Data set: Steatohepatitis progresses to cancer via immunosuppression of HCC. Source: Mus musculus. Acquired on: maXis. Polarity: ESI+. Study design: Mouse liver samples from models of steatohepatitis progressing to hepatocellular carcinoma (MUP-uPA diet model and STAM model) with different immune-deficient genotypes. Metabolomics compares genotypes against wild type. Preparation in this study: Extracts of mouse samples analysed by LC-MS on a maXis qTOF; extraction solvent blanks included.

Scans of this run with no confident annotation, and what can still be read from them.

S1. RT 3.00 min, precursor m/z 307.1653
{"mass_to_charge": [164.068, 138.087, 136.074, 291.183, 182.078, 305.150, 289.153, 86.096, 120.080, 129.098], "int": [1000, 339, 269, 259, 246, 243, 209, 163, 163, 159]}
Best ion formula, uncertain: C16H23N2O4+. Much of the strong signal is not assigned to this ion.

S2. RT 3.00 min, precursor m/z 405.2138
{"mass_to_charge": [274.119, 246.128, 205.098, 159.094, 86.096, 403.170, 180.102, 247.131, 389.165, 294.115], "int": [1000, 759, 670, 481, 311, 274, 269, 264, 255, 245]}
Best ion formula, uncertain: C20H29N4O5+. The call may need more than this one scan.

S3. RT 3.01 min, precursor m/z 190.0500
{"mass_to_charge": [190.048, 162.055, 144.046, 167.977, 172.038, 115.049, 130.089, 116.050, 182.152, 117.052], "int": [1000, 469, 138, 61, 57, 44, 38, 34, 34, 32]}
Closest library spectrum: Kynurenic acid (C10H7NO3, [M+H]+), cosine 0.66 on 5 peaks; too weak to name it. Tentative formulas, best first: C10H8NO3+ 0.76. The first would be C10H7NO3 as [M+H]+. Assuming C10H8NO3+: peaks explained: 162.055 C9H8NO2+, 116.050 C8H6N+. Mass differences fit CO to 162.055.

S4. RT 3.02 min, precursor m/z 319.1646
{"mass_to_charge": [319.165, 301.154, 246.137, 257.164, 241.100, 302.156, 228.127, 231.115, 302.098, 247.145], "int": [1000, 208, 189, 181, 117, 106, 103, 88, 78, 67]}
Best ion formula, uncertain: C17H23N2O4+.

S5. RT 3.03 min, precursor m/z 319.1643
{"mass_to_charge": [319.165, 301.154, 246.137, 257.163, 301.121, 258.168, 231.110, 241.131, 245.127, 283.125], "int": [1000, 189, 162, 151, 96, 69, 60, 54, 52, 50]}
Best ion formula, uncertain: C17H23N2O4+.

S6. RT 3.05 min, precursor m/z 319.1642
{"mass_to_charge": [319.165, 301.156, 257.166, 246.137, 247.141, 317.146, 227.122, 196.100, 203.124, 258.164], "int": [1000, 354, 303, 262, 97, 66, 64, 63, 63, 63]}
Best ion formula, uncertain: C17H23N2O4+. This scan alone may not settle the call.

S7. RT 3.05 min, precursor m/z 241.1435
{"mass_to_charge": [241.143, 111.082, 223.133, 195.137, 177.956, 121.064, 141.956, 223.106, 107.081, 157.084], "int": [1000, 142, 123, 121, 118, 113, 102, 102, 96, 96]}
Best ion formula, uncertain: C13H21O4+.

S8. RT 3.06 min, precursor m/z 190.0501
{"mass_to_charge": [190.048, 162.055, 144.043, 126.081, 145.041, 114.964, 180.089, 179.068], "int": [1000, 793, 236, 106, 64, 56, 45, 34], "ann": ["C10H8NO3+ precursor", "C9H8NO2+ (CO lost)", "", "", "", "", "", ""]}
Ion C10H8NO3+, likely [M+H]+ of C10H7NO3; structure open. This scan alone may not settle the call.
Candidates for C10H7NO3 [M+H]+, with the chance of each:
- Kynurenic acid, O=C(O)c1cc(=O)c2ccccc2[nH]1 (28%)
- 8-hydroxy-2-quinolinecarboxylic acid, O=C(O)c1ccc2cccc(O)c2n1 (8%)
- none of these (64%)

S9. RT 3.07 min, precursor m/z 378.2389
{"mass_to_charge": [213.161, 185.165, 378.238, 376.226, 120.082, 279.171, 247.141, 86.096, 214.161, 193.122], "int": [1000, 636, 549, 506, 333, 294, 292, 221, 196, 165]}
Best ion formula, uncertain: C20H32N3O4+.

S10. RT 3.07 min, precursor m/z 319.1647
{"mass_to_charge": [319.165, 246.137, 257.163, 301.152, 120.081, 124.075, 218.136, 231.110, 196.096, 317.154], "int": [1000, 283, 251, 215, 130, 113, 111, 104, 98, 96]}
Best ion formula, uncertain: C17H23N2O4+.

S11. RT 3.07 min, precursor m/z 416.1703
{"mass_to_charge": [299.091, 193.049, 300.097, 414.197, 86.097, 179.032, 249.119, 118.086, 414.257, 171.114], "int": [1000, 185, 167, 100, 93, 84, 71, 66, 61, 51], "ann": ["C17H15O5+", "C10H9O4+", "", "", "", "", "", "", "", ""]}
Best ion formula, uncertain: C22H26NO7+.

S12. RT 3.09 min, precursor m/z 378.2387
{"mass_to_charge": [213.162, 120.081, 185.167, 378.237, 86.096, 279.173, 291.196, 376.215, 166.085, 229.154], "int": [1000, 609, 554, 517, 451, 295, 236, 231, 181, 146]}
Best ion formula, uncertain: C20H32N3O4+.

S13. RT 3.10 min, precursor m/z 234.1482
{"mass_to_charge": [216.138, 201.114, 234.146, 217.143, 202.124, 173.086, 179.106, 215.130, 188.111, 133.097], "int": [1000, 540, 357, 178, 125, 105, 94, 94, 85, 83], "ann": ["C14H18NO+ (H2O lost)", "C13H15NO+•", "C14H20NO2+ precursor", "", "", "", "C11H15O2+ (C3H5N lost)", "", "", ""]}
The ion is C14H20NO2+. This scan alone may not settle the call.

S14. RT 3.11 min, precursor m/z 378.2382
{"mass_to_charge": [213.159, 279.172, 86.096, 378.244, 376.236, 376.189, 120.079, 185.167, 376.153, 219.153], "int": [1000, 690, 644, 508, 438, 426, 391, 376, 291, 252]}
Tentative formulas, best first: C20H32N3O4+ 0.08. Small ions: 86.096 C5H12N+. Possible markers: 86.096 (leucine or isoleucine immonium).

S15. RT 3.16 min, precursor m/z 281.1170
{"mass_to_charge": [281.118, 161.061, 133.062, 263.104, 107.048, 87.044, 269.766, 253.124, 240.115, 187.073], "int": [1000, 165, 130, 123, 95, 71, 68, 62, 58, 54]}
The ion is C18H17O3+.
